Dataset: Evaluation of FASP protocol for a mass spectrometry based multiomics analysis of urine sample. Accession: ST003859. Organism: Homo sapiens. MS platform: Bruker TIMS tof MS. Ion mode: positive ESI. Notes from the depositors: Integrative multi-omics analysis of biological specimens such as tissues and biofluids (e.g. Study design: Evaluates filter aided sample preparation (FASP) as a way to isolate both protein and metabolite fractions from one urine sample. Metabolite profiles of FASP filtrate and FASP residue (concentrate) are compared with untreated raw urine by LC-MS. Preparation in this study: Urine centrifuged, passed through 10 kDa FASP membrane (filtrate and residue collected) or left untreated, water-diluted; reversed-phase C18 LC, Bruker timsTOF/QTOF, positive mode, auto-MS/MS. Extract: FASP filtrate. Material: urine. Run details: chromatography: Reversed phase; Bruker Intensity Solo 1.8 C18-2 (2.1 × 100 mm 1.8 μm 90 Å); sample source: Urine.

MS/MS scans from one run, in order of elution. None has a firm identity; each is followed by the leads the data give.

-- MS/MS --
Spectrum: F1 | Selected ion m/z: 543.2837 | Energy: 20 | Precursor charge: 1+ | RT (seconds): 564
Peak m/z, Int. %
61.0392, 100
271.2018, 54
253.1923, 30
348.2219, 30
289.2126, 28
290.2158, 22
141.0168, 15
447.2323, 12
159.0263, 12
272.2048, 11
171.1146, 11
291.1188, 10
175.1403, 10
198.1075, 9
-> No confident match or formula.

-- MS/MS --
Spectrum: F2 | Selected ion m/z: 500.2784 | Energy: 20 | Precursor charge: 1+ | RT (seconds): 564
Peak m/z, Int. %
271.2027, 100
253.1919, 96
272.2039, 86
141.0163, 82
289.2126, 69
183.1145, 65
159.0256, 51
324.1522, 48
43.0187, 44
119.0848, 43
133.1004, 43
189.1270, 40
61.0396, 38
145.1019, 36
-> Formula candidates: C29H42NO4S+ (score 0.11, explains 96%). Fragments with one fitting formula: 43.0187 C2H3O+.

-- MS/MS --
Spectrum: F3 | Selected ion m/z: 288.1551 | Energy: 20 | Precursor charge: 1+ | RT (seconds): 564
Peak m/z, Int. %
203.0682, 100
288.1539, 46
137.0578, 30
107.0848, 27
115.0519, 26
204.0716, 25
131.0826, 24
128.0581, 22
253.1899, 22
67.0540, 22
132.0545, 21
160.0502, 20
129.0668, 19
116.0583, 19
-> Ion formula C17H22NO3+; adduct and structure open. This scan alone may not settle the call.
Peak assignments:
67.0540 = C5H7+
107.0848 = C8H11+ (loss of C9H11NO3)
115.0519 = C9H7+ (loss of C8H15NO3)
137.0578 = C8H9O2+ (loss of C9H13NO)
203.0682 = C12H11O3+ (loss of C5H11N)

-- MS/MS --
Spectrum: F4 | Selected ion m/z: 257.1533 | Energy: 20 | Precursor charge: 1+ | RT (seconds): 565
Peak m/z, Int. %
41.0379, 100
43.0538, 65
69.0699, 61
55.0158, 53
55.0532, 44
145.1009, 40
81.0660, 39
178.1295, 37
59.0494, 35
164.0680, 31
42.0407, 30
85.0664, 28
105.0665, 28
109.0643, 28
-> Formula candidates: C17H21O2+ (score 0.58, explains 55%). Under C17H21O2+: peaks explained: 145.1009 C11H13+, 109.0643 C7H9O+, 69.0699 C5H9+, 59.0494 C3H7O+, 55.0532 C4H7+, 55.0158 C3H3O+, 43.0538 C3H7+, 41.0379 C3H5+.

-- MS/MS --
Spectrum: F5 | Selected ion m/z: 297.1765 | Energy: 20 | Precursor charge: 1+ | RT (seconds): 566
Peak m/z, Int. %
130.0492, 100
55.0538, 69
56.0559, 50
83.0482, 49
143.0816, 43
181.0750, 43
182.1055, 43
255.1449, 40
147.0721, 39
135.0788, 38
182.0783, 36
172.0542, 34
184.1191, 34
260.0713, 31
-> Fragments with one fitting formula: 55.0538 C4H7+.

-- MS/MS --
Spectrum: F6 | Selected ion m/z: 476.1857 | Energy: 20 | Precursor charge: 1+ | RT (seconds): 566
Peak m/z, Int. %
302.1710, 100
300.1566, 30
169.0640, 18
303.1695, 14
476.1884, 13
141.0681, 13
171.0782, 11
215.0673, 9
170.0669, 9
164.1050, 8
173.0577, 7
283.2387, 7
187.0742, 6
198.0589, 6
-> Formula candidates: C22H31NNaO9+ (score 0.14, explains 100%). Mass differences fit C6H8O6 to 300.1566.

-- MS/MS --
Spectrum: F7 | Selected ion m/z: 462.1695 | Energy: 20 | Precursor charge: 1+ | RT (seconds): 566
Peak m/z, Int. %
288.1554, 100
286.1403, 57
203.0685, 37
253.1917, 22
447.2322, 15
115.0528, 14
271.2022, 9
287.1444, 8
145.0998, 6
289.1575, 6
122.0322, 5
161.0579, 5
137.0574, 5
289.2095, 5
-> Formula candidates: C21H29NNaO9+ (score 0.14, explains 88%). Mass differences fit C6H8O6 to 286.1403.

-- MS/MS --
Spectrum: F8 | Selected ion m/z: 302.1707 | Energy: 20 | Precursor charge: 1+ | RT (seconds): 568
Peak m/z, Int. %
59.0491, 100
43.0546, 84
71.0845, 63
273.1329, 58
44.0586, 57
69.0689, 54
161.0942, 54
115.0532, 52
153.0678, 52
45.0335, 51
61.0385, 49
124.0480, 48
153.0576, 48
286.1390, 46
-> Tentative composition C18H24NO3+. This scan alone may not settle the call.
Peak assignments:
43.0546 = C3H7+
45.0335 = C2H5O+
59.0491 = C3H7O+
69.0689 = C5H9+
71.0845 = C5H11+
115.0532 = C9H7+ (loss of C9H17NO3)
153.0678 = C12H9+ (loss of C6H15NO3)
161.0942 = C11H13O+ (loss of C7H11NO2)
286.1390 = C17H20NO3+ (loss of CH4)

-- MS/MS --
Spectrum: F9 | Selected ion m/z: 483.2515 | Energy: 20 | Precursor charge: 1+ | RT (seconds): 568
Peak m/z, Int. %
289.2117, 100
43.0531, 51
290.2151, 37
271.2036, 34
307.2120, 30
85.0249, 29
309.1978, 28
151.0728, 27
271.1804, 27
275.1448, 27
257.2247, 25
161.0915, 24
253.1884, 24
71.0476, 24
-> Tentative composition C25H39O9+. Another ion of the same compound would help confirm this.
Peak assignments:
43.0531 = C3H7+
71.0476 = C4H7O+
151.0728 = C9H11O2+
257.2247 = C19H29+
271.2036 = C19H27O+
275.1448 = C13H23O6+
289.2117 = C19H29O2+ (loss of C6H10O7)
307.2120 = C15H31O6+ (loss of C10H8O3)

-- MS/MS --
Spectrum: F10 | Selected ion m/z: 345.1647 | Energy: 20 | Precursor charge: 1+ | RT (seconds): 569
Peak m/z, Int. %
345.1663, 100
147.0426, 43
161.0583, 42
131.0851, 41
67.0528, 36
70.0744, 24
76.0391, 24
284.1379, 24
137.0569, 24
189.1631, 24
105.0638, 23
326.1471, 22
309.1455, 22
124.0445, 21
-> Tentative composition C20H25O5+. This scan alone may not settle the call.
Peak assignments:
67.0528 = C5H7+
131.0851 = C10H11+
147.0426 = C9H7O2+ (loss of C11H18O3)
161.0583 = C10H9O2+ (loss of C10H16O3)
189.1631 = C14H21+ (loss of C6H4O5)
309.1455 = C20H21O3+ (loss of 2 H2O)
345.1663 = precursor

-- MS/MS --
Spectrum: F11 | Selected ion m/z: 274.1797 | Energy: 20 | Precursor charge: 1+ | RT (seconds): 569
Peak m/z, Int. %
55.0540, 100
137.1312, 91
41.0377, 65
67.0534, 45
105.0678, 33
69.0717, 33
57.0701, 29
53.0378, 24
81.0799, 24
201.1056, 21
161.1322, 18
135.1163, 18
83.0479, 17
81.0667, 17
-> Tentative composition C14H28NO2S+. This scan alone may not settle the call.
Peak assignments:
41.0377 = C3H5+
53.0378 = C4H5+
55.0540 = C4H7+
57.0701 = C4H9+
67.0534 = C5H7+
83.0479 = C5H7O+ (loss of C9H21NOS)
105.0678 = C8H9+ (loss of C6H19NO2S)
135.1163 = C10H15+ (loss of C4H13NO2S)
137.1312 = C10H17+ (loss of C4H11NO2S)
161.1322 = C12H17+ (loss of C2H11NO2S)

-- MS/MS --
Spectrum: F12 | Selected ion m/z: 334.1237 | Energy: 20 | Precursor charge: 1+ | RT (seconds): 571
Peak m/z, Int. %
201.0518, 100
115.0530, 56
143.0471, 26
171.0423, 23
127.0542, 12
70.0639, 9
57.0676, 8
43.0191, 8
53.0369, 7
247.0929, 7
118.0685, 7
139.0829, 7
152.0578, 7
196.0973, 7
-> Tentative composition C17H20NO6+. This scan alone may not settle the call.
Peak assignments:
43.0191 = C2H3O+
53.0369 = C4H5+
70.0639 = C4H8N+
115.0530 = C9H7+
127.0542 = C10H7+
143.0471 = C10H7O+ (loss of C7H13NO5)
171.0423 = C11H7O2+ (loss of C6H13NO4)
196.0973 = C10H14NO3+ (loss of C7H6O3)
201.0518 = C12H9O3+ (loss of C5H11NO3)
247.0929 = C14H15O4+ (loss of C3H5NO2)

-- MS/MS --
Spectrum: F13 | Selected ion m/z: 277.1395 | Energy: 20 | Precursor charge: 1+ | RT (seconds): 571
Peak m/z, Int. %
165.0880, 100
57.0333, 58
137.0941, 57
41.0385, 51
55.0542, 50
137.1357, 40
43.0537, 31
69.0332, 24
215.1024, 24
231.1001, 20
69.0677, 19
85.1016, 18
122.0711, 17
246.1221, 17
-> Formula candidates: C11H21N2O6+ (score 0.13, explains 82%). Mass differences fit C2H6O to 231.1001. Fragments with one fitting formula: 85.1016 C6H13+, 69.0677 C5H9+, 57.0333 C3H5O+, 55.0542 C4H7+, 43.0537 C3H7+, 41.0385 C3H5+.

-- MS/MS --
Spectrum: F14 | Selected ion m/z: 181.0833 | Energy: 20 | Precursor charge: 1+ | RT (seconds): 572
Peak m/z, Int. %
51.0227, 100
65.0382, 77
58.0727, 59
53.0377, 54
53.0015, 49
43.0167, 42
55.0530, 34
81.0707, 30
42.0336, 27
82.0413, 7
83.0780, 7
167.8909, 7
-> Likely formula C10H12O3 ([M+H]+, ion C10H13O3+). This scan alone may not settle the call.
Peak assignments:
43.0167 = C2H3O+ (loss of C8H10O2)
51.0227 = C4H3+ (loss of C6H10O3)
53.0015 = C3HO+ (loss of C7H12O2)
53.0377 = C4H5+ (loss of C6H8O3)
55.0530 = C4H7+ (loss of C6H6O3)
65.0382 = C5H5+ (loss of C5H8O3)
81.0707 = C6H9+ (loss of C4H4O3)
Ranked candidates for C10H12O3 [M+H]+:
Anisyl acetate, COc1ccc(COC(C)=O)cc1, p=0.37
something else, p=0.63

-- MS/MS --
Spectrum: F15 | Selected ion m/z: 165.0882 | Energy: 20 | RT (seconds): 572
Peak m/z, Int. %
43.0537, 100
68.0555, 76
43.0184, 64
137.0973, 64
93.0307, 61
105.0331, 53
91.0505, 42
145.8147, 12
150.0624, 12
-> Tentative composition C10H13O2+. This scan alone may not settle the call.
Peak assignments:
43.0184 = C2H3O+ (loss of C8H10O)
43.0537 = C3H7+ (loss of C7H6O2)
105.0331 = C7H5O+ (loss of C3H8O)
137.0973 = C9H13O+ (loss of CO)

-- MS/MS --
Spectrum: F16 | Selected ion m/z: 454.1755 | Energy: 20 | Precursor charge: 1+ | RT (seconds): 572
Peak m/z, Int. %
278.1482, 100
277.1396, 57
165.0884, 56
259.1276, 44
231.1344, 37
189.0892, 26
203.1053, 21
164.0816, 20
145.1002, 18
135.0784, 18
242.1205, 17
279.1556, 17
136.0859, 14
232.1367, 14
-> Formula candidates: C24H28N3O4S+ (score 0.13, explains 96%). Mass differences fit C6H8O6 to 278.1482.

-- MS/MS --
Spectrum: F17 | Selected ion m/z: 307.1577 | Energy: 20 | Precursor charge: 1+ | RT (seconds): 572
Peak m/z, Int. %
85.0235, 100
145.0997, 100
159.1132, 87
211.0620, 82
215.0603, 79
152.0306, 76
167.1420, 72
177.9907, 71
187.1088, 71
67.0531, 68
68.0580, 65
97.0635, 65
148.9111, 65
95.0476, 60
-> Ion formula C14H24N2NaO4+; adduct and structure open. Another ion of the same compound would help confirm this.
Peak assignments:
152.0306 = C5H7NNaO3+ (loss of C9H17NO)
167.1420 = C11H19O+ (loss of C3H5N2NaO3)

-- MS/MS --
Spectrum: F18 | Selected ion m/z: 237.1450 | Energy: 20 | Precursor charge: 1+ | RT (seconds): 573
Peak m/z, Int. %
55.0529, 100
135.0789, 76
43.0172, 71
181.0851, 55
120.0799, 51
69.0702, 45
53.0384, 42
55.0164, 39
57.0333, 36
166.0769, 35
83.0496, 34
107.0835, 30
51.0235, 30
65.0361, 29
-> Formula candidates: C14H21O3+ (score 0.34, explains 86%). Fragments with one fitting formula: 69.0702 C5H9+, 57.0333 C3H5O+, 55.0529 C4H7+, 55.0164 C3H3O+, 51.0235 C4H3+, 43.0172 C2H3O+.

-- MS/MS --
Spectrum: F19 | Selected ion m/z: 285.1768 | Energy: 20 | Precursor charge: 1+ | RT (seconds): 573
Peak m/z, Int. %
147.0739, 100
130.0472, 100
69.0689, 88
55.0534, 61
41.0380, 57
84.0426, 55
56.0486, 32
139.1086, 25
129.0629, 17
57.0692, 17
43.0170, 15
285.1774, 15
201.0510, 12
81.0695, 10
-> Likely formula C14H24N2O4 ([M+H]+, ion C14H25N2O4+).
Peak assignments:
41.0380 = C3H5+
43.0170 = C2H3O+
55.0534 = C4H7+
56.0486 = C3H6N+
57.0692 = C4H9+
69.0689 = C5H9+
81.0695 = C6H9+
84.0426 = C4H6NO+
147.0739 = C5H11N2O3+ (loss of C9H14O)
285.1774 = precursor

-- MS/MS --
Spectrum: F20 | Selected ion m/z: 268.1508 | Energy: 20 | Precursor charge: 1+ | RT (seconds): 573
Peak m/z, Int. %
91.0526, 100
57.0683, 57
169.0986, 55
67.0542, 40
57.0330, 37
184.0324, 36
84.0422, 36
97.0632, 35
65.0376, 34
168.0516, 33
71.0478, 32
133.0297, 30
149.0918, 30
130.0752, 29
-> Tentative composition C14H22NO4+. Another ion of the same compound would help confirm this.
Peak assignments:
57.0330 = C3H5O+
57.0683 = C4H9+
65.0376 = C5H5+
67.0542 = C5H7+
71.0478 = C4H7O+ (loss of C10H15NO3)
84.0422 = C4H6NO+ (loss of C10H16O3)
91.0526 = C7H7+ (loss of C7H15NO4)
97.0632 = C6H9O+ (loss of C8H13NO3)
169.0986 = C13H13+ (loss of CH9NO4)

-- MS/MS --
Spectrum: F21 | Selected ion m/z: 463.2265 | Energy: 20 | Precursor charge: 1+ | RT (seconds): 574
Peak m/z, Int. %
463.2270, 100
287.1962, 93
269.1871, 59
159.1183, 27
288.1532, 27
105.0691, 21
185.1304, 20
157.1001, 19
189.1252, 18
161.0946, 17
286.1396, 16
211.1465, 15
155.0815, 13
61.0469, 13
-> Tentative composition C25H35O8+. This scan alone may not settle the call.
Peak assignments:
105.0691 = C8H9+
157.1001 = C12H13+
161.0946 = C11H13O+
185.1304 = C14H17+
189.1252 = C13H17O+
211.1465 = C16H19+
269.1871 = C19H25O+ (loss of C6H10O7)
287.1962 = C19H27O2+ (loss of C6H8O6)
463.2270 = precursor

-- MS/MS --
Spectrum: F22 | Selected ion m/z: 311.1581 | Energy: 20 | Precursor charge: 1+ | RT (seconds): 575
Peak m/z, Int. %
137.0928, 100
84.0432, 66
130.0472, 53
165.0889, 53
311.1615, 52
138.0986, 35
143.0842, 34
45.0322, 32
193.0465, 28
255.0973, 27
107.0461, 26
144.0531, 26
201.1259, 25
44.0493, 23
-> Mass differences fit C4H8 to 255.0973. Fragments with one fitting formula: 45.0322 C2H5O+, 44.0493 C2H6N+.

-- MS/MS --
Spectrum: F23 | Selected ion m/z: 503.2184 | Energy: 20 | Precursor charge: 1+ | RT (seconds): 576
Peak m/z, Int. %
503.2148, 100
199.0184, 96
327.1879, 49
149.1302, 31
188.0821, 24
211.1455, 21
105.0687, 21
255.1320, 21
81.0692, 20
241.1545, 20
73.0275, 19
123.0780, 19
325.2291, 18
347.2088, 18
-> Formula candidates: C20H36N2NaO11+ (score 0.23, explains 96%); C22H35N2O11+ (score 0.19, explains 91%). Mass differences fit C6H8O6 to 327.1879. Fragments with one fitting formula: 73.0275 C3H5O2+.

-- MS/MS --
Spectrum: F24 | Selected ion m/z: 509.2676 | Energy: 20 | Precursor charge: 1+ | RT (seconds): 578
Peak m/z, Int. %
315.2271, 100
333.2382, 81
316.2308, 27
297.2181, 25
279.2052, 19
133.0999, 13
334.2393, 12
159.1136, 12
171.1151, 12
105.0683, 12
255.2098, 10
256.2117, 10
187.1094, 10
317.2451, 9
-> Ion formula C27H41O9+; adduct and structure open. This scan alone may not settle the call.
Peak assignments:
105.0683 = C8H9+
133.0999 = C10H13+
171.1151 = C13H15+
187.1094 = C13H15O+
255.2098 = C19H27+
297.2181 = C21H29O+
315.2271 = C21H31O2+ (loss of C6H10O7)
317.2451 = C21H33O2+ (loss of C6H8O7)
333.2382 = C21H33O3+ (loss of C6H8O6)

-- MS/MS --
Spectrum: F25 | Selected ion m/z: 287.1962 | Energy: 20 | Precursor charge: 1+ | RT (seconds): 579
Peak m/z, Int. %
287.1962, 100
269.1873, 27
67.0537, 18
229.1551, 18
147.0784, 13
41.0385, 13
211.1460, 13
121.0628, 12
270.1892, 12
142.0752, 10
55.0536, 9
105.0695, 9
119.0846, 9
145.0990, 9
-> Likely formula C19H26O2 ([M+H]+, ion C19H27O2+). This scan alone may not settle the call.
Peak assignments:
41.0385 = C3H5+
55.0536 = C4H7+
67.0537 = C5H7+
105.0695 = C8H9+ (loss of C11H18O2)
119.0846 = C9H11+ (loss of C10H16O2)
121.0628 = C8H9O+ (loss of C11H18O)
145.0990 = C11H13+ (loss of C8H14O2)
147.0784 = C10H11O+ (loss of C9H16O)
211.1460 = C16H19+ (loss of C3H8O2)
229.1551 = C16H21O+ (loss of C3H6O)
269.1873 = C19H25O+ (loss of H2O)
287.1962 = precursor
Ranked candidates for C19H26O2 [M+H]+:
CC12CCCC1C1C(=O)C=C3CC(=O)CCC3(C)C1CC2, p=0.07
CC12CCC3C(C(=O)C=C4CCCCC43C)C1CC(=O)C2, p=0.05
something else, p=0.88

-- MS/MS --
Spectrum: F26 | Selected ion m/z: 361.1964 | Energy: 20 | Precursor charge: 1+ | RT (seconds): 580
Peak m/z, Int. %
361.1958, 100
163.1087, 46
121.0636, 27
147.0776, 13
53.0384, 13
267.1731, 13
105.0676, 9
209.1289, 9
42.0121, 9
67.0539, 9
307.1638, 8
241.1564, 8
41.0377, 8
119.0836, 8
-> Ion formula C21H29O5+; adduct and structure open. This scan alone may not settle the call.
Peak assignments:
41.0377 = C3H5+
53.0384 = C4H5+
67.0539 = C5H7+
105.0676 = C8H9+
119.0836 = C9H11+
121.0636 = C8H9O+
209.1289 = C16H17+ (loss of C5H12O5)
241.1564 = C17H21O+ (loss of C4H8O4)
267.1731 = C19H23O+ (loss of C2H6O4)
361.1958 = precursor
Ranked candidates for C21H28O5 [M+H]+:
Cortisone, CC12CCC(=O)C=C1CCC1C2C(=O)CC2(C)C1CCC2(O)C(=O)CO, p=0.21
something else, p=0.79

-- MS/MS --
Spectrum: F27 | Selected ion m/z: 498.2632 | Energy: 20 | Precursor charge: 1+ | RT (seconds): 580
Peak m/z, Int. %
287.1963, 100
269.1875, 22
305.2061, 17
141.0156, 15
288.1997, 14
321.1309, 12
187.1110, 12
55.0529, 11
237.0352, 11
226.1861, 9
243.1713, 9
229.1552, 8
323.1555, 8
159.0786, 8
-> Likely formula C25H36O9 ([M+NH4]+, ion C25H40NO9+). This scan alone may not settle the call.
Peak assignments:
55.0529 = C4H7+
141.0156 = C6H5O4+
159.0786 = C11H11O+
187.1110 = C13H15O+
229.1552 = C16H21O+
243.1713 = C17H23O+
269.1875 = C19H25O+
287.1963 = C19H27O2+
305.2061 = C19H29O3+ (loss of C6H11NO6)
321.1309 = C17H21O6+ (loss of C8H19NO3)
Ranked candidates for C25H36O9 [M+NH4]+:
11-Oxo-androsterone glucuronide, CC12CC(=O)C3C(CCC4CC(OC5OC(C(=O)O)C(O)C(O)C5O)CCC43C)C1CCC2=O, p=0.23
CC12C=CC(=O)CC1CCC1(O)C2CCC2(C)C(OC3OC(C(=O)O)C(O)C(O)C3O)CCC21, p=0.04
CC12CC(=O)C3C(CCC4CC(OC(=O)C(O)C(O)C(O)C(O)C=O)CCC43C)C1CCC2=O, p=0.03
something else, p=0.70

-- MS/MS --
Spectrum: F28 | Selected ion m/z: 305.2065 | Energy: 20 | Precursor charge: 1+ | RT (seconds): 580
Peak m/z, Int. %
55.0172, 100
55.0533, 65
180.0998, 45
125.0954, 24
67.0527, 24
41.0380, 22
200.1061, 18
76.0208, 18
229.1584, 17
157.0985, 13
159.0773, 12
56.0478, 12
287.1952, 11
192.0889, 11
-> Ion formula C19H29O3+; adduct and structure open. This scan alone may not settle the call.
Peak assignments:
41.0380 = C3H5+
55.0172 = C3H3O+
55.0533 = C4H7+
67.0527 = C5H7+
125.0954 = C8H13O+ (loss of C11H16O2)
157.0985 = C12H13+ (loss of C7H16O3)
229.1584 = C16H21O+ (loss of C3H8O2)
Ranked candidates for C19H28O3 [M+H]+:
7a hydroxy dhea, CC12CCC3C(C(O)C=C4CC(O)CCC43C)C1CCC2=O, p=0.21
11-Ketoandrosterone, CC12CC(=O)C3C(CCC4CC(O)CCC43C)C1CCC2=O, p=0.10
4,5-Epoxy-17beta-hydroxy-5-androstan-3-one, CC12CCC3C(CCC45OC4C(=O)CCC35C)C1CCC2O, p=0.05
something else, p=0.64

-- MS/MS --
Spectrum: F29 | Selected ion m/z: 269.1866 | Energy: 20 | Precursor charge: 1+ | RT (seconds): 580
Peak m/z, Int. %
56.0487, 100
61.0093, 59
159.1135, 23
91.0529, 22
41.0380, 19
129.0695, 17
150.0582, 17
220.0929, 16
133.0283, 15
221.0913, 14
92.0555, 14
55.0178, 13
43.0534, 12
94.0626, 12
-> Fragments with one fitting formula: 56.0487 C3H6N+, 55.0178 C3H3O+, 43.0534 C3H7+, 41.0380 C3H5+.
